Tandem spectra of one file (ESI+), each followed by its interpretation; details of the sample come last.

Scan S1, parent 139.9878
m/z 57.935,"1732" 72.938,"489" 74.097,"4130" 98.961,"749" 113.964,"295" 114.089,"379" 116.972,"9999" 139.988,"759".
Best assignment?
Likely inorganic or metal-containing ion. A better scan would help confirm this. Confidence 0.78. RT 8.9 min.

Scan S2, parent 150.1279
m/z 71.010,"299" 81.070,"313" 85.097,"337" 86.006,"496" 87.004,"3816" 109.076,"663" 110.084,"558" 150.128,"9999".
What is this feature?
The ion is C10H16N+. A better scan would help confirm this. RT 8.9 min.

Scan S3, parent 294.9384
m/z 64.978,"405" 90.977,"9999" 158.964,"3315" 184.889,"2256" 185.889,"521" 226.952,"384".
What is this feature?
Likely inorganic or metal-containing ion. Confidence 0.80. RT 8.9 min.

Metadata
Sample origin: Rattus norvegicus
Acquired on: Q Exactive
Preparation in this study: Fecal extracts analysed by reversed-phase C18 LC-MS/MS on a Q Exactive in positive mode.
Setting: normal light-dark cycle
Treatment: prebiotic diet
Material: feces
Study: ONR Primary - Rat - fecal
